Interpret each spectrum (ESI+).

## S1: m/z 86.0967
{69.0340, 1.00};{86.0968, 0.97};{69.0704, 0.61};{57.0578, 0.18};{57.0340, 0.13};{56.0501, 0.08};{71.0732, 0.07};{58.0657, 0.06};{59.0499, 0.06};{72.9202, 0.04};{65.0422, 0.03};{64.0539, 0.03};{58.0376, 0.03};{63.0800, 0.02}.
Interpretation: C5H12N+; most likely C5H11N as [M+H]+. No structure assigned. It comes off at 94 s.

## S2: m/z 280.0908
{221.0181, 1.00} "C5H11NaO6P+ from *CCOP(=O)([O-])OCC(O)CO";{149.0230, 0.91};{104.1072, 0.49} "C5H14NO+ choline";{130.0497, 0.23} "C5H8NO3+";{61.0403, 0.20};{280.0913, 0.16} "C8H20NNaO6P+ precursor";{86.0969, 0.13} "C5H12N+";{150.0261, 0.11};{147.0762, 0.10};{57.0706, 0.08} "C4H9+";{72.0814, 0.07} "C4H10N+";{162.1118, 0.07} "C7H16NO3+";{84.0448, 0.07} "C4H6NO+";{120.0807, 0.07} "C8H10N+";{70.0657, 0.06} "C4H8N+";{148.0600, 0.05};{132.1017, 0.05} "C6H14NO2+";{136.0754, 0.05} "C8H10NO+";{222.0214, 0.04};{174.9688, 0.04};{133.0718, 0.03};{85.0288, 0.03}.
Interpretation: Likely Glycero-3-phosphocholine, C[N+](C)(C)CCOP(=O)([O-])OCC(O)CO (C8H20NO6P, [M+Na]+). A better scan would help confirm this. Confidence 0.81. It comes off at 97 s.
Chance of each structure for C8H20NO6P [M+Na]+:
- Glycero-3-phosphocholine, C[N+](C)(C)CCOP(=O)([O-])OCC(O)CO 81%
- beta-glycerylphosphocholine, C[N+](C)(C)CCOP(=O)([O-])OC(CO)CO 3%
- other 16%

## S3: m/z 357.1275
{179.0697, 1.00} "C10H11O3+";{206.0453, 0.83} "C10H8NO4+";{196.0963, 0.64} "C10H14NO3+";{70.0293, 0.44} "C3H4NO+";{242.1013, 0.41} "C11H16NO5+";{184.0631, 0.40} "C11H8N2O+•";{175.1183, 0.39};{206.0800, 0.33} "C11H12NO3+";{225.0751, 0.32} "C11H13O5+";{148.0599, 0.30} "C5H10NO4+";{205.0679, 0.23};{70.0656, 0.20} "C4H8N+";{311.1223, 0.20} "C14H19N2O6+";{130.0495, 0.18} "C5H8NO3+";{104.1069, 0.17} "C5H14NO+";{84.0448, 0.15} "C4H6NO+";{86.0968, 0.13} "C5H12N+";{224.0915, 0.13} "C11H14NO4+";{72.0812, 0.12} "C4H10N+";{237.0544, 0.11};{195.0888, 0.10} "C10H13NO3+•";{175.0576, 0.10};{207.0654, 0.10} "C11H11O4+";{245.1125, 0.10} "C10H17N2O5+";{244.1287, 0.09};{285.1440, 0.08} "C13H21N2O5+";{116.0708, 0.08} "C5H10NO2+";{180.0737, 0.07}.
Interpretation: Best ion formula, uncertain: C15H21N2O8+. Confidence 0.77. It comes off at 97 s.

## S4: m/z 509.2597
{206.0806, 1.00} "C11H12NO3+";{209.1279, 0.69} "C11H17N2O2+";{180.1014, 0.56} "C10H14NO2+";{184.0632, 0.23} "C11H8N2O+•";{196.0962, 0.20} "C10H14NO3+";{104.1071, 0.19} "C5H14NO+";{178.0859, 0.17} "C10H12NO2+";{148.0604, 0.12} "C5H10NO4+";{72.0814, 0.10} "C4H10N+";{277.1532, 0.09} "C15H21N2O3+";{58.0657, 0.08} "C3H8N+";{120.0810, 0.07} "C8H10N+";{170.0809, 0.07} "C8H12NO3+";{179.0935, 0.07};{211.1442, 0.07} "C11H19N2O2+";{185.1280, 0.07} "C9H17N2O2+";{207.0844, 0.06};{86.0969, 0.06} "C5H12N+";{130.0499, 0.05} "C5H8NO3+";{165.0784, 0.05};{187.1075, 0.05} "C8H15N2O3+";{84.0811, 0.05} "C5H10N+";{222.0201, 0.05};{305.1487, 0.05} "C16H21N2O4+";{157.1331, 0.05} "C8H17N2O+";{181.1328, 0.03};{210.1313, 0.03};{70.0657, 0.03}.
Interpretation: [M+H]+ of C24H36N4O8; a weak lead is CCC1(C)Oc2cc(ccc2OC)C(O)C(NC)C(=O)NC(C(C)C)C(=O)NC1C(=O)NCC(=O)O or something close to it. Confidence 0.51. It comes off at 97 s.
Chance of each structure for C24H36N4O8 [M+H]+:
- CCC1(C)Oc2cc(ccc2OC)C(O)C(NC)C(=O)NC(C(C)C)C(=O)NC1C(=O)NCC(=O)O 24%
- CCC1(C)Oc2cc(ccc2O)C(O)C(N(C)C)C(=O)NC(C(C)C)C(=O)NC1C(=O)NCC(=O)O (in silico) 8%
- other 68%

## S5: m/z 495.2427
{192.0650, 1.00} "C10H10NO3+";{184.0637, 0.28} "C11H8N2O+•";{104.1073, 0.17} "C5H14NO+";{164.0702, 0.16} "C9H10NO2+";{209.1283, 0.13} "C11H17N2O2+";{263.1397, 0.12} "C14H19N2O3+";{193.0689, 0.10};{166.0863, 0.08} "C9H12NO2+";{291.1342, 0.08} "C15H19N2O4+";{86.0969, 0.08} "C5H12N+";{180.1024, 0.07} "C10H14NO2+";{72.0813, 0.07} "C4H10N+";{84.0813, 0.06} "C5H10N+";{259.2495, 0.03};{136.0624, 0.03};{170.0813, 0.03};{181.1053, 0.03};{187.1073, 0.03};{70.0657, 0.03};{136.0756, 0.02};{134.0444, 0.02};{182.0816, 0.02};{146.0599, 0.02};{222.0190, 0.02};{85.0291, 0.02}.
Interpretation: [M+H]+ of C23H34N4O8; best candidate, uncertain: Ustiloxin D, CCC1(C)Oc2cc(ccc2O)C(O)C(NC)C(O)=NC(C(C)C)C(O)=NC1C(=O)NCC(=O)O. Confidence 0.67. It comes off at 98 s.
Chance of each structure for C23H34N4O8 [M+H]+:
- Ustiloxin D, CCC1(C)Oc2cc(ccc2O)C(O)C(NC)C(O)=NC(C(C)C)C(O)=NC1C(=O)NCC(=O)O 67%
- other 33%

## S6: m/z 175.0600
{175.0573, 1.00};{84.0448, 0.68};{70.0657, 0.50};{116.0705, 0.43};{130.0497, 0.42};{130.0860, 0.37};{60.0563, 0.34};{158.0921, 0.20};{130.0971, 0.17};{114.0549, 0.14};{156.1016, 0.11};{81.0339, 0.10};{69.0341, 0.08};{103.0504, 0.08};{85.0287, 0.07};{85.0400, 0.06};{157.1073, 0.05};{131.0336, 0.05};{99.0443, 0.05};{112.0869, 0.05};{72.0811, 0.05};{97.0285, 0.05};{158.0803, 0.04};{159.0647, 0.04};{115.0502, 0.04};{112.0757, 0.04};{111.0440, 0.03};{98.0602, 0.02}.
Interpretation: By mass alone: 130.0497 C5H8NO3+, 115.0502 C4H7N2O2+, 114.0549 C5H8NO2+, 112.0757 C6H10NO+, 103.0504 C3H7N2O2+, 99.0443 C5H7O2+, 97.0285 C5H5O2+, 85.0400 C3H5N2O+, 85.0287 C4H5O2+, 84.0448 C4H6NO+, 81.0339 C5H5O+, 70.0657 C4H8N+, 69.0341 C4H5O+. No confident formula. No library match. It comes off at 99 s.

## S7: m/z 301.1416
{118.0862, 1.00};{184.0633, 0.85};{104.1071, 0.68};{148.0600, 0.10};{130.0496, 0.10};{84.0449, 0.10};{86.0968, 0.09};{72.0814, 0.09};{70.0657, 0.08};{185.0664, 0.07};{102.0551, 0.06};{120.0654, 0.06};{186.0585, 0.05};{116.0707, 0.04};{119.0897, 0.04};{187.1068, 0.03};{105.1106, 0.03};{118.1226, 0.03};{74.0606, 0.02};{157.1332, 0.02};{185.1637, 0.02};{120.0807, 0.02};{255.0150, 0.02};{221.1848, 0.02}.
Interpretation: Best ion formula, uncertain: C16H22NaO4+. A better scan would help confirm this. Some main peaks are unassigned, so the spectrum may be mixed. It comes off at 99 s.

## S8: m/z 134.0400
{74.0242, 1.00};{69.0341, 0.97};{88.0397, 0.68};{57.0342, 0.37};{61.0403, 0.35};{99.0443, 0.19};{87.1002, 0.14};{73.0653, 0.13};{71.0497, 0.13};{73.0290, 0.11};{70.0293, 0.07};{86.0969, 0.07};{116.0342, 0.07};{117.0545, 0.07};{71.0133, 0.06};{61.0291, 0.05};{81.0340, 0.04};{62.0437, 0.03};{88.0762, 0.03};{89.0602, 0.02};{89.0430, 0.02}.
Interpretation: By mass alone: 73.0653 C4H9O+, 73.0290 C3H5O2+, 71.0497 C4H7O+, 70.0293 C3H4NO+, 57.0342 C3H5O+. No confident formula. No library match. It comes off at 99 s.

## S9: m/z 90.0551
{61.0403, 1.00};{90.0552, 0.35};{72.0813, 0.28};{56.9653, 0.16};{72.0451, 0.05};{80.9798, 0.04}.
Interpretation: Ion formula C3H8NO2+; adduct and structure open. A better scan would help confirm this. Some main peaks are unassigned, so the spectrum may be mixed. It comes off at 100 s.

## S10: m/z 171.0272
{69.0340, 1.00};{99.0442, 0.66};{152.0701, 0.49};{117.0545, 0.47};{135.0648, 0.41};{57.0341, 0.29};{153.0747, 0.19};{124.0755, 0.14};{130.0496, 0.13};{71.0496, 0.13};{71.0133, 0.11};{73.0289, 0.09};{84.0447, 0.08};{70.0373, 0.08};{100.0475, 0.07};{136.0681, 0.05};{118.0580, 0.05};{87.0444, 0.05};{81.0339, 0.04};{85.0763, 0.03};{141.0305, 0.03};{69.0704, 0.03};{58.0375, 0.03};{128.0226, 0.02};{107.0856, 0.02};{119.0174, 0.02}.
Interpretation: Best ion formula, uncertain: C3H8KN4O2+. This ion alone may not settle the call. Some main peaks are unassigned, so the spectrum may be mixed. It comes off at 100 s.

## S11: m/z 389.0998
{206.0451, 1.00};{184.0631, 0.21} "C5H14NO4S+";{104.1071, 0.13} "C5H14NO+";{85.0287, 0.08} "C4H5O2+";{255.0152, 0.06} "C5H12NaO8S+";{207.0476, 0.06};{97.0285, 0.05} "C5H5O2+";{146.9717, 0.05};{71.0133, 0.04} "C3H3O2+";{145.0495, 0.04} "C6H9O4+";{86.0968, 0.04};{173.0443, 0.03};{61.0290, 0.03};{148.0605, 0.03};{127.0390, 0.03};{130.0497, 0.03};{91.0394, 0.03};{84.0448, 0.02}.
Interpretation: Best ion formula, uncertain: C10H26N2NaO8S2+. Confidence 0.79. It comes off at 101 s.

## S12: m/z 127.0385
{82.0655, 1.00};{109.0284, 0.65} "C6H5O2+";{69.0340, 0.56} "C4H5O+";{81.0339, 0.50} "C5H5O+";{97.0286, 0.26} "C5H5O2+";{127.0389, 0.22} "C6H7O3+ precursor";{81.0702, 0.10};{55.0549, 0.08} "C4H7+";{109.1012, 0.08};{81.0449, 0.07};{99.0440, 0.07} "C5H7O2+";{71.0496, 0.05} "C4H7O+";{53.0392, 0.04};{100.0758, 0.04};{83.0130, 0.03};{55.0185, 0.03};{67.0547, 0.03};{109.0648, 0.03};{85.0287, 0.03}.
Interpretation: Ion formula C6H7O3+; adduct and structure open. Confidence 0.98. It comes off at 103 s.

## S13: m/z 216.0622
{62.0606, 1.00} "C2H8NO+";{72.0813, 0.73} "C4H10N+";{98.9844, 0.51} "H4O4P+";{173.0803, 0.48};{155.0699, 0.47};{116.0707, 0.42} "C5H10NO2+";{69.0704, 0.33} "C5H9+";{111.0445, 0.30};{127.1117, 0.29};{173.0211, 0.28} "C3H10O6P+";{175.0577, 0.28};{111.1170, 0.25};{70.0655, 0.25} "C4H8N+";{104.1070, 0.24} "C5H14NO+";{198.0524, 0.20} "C5H13NO5P+";{109.1013, 0.18};{86.0967, 0.18} "C5H12N+";{216.0637, 0.16} "C5H15NO6P+ precursor";{83.0494, 0.15} "C5H7O+";{89.0600, 0.13} "C4H9O2+";{101.0599, 0.07} "C5H9O2+";{144.1016, 0.06};{152.0699, 0.06};{100.0759, 0.06} "C5H10NO+";{69.0340, 0.06} "C4H5O+";{184.0628, 0.06};{198.1126, 0.05};{55.0549, 0.05} "C4H7+".
Interpretation: Likely glycerol-3-phosphoethanolamine, NCCOP(=O)(O)OCC(O)CO (C5H14NO6P, [M+H]+). Confidence 0.83. It comes off at 104 s.
Chance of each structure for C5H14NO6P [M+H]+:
- glycerol-3-phosphoethanolamine, NCCOP(=O)(O)OCC(O)CO 83%
- other 17%

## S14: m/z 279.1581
{149.0229, 1.00} "C8H5O3+";{221.0176, 0.22};{104.1071, 0.17};{130.0495, 0.08};{57.0705, 0.07} "C4H9+";{150.0261, 0.06};{147.0758, 0.04};{86.0968, 0.04};{61.0402, 0.03};{202.0589, 0.02};{162.1119, 0.02};{84.0447, 0.02}.
Interpretation: C16H23O4+; most likely C16H22O4 as [M+H]+. No structure assigned. Class: Benzene and substituted derivatives. A better scan would help confirm this. Confidence 0.74. It comes off at 104 s.
Chance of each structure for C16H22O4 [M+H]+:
- Dibutyl phthalate, CCCCOC(=O)c1ccccc1C(=O)OCCCC 30%
- Diisobutyl phthalate, CC(C)COC(=O)c1ccccc1C(=O)OCC(C)C 6%
- MEHP, CCCCC(CC)COC(=O)c1ccccc1C(=O)O 4%
- Octyl hydrogen phthalate, CCCCCCCCOC(=O)c1ccccc1C(=O)O 3%
- other 57%

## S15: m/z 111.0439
{83.0495, 1.00} "C5H7O+";{111.0441, 0.82} "C6H7O2+ precursor";{69.0704, 0.78};{55.0549, 0.49} "C4H7+";{83.0605, 0.31};{69.0340, 0.28} "C4H5O+";{56.9655, 0.25};{67.0547, 0.20} "C5H7+";{79.0184, 0.19} "C5H3O+";{93.0702, 0.18};{82.0529, 0.16};{55.0185, 0.09} "C3H3O+";{91.0544, 0.08};{95.0241, 0.08};{95.0493, 0.07};{65.0391, 0.07} "C5H5+";{83.0861, 0.06};{88.0047, 0.05};{68.0500, 0.05};{84.0445, 0.04};{69.0454, 0.04};{53.0393, 0.03}.
Interpretation: C6H7O2+; most likely C6H6O2 as [M+H]+. No structure assigned. Confidence 0.79. It comes off at 104 s.
Chance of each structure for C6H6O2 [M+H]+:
- Hydroquinone, Oc1ccc(O)cc1 6%
- Resorcinol, Oc1cccc(O)c1 5%
- Catechol, Oc1ccccc1O 5%
- methyl (E)-pent-2-en-4-ynoate, C#CC=CC(=O)OC 4%
- other 80%

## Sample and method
Listed for the study as a whole: Bacteria, Fungi
Acquired on: Q Exactive Plus
Preparation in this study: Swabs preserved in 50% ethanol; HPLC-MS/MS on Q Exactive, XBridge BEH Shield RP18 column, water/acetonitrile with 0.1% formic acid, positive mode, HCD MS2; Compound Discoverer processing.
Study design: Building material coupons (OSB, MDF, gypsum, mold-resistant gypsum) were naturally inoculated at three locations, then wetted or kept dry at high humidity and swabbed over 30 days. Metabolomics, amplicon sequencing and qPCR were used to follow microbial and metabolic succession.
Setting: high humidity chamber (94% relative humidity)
Material: building material coupon swab
Study: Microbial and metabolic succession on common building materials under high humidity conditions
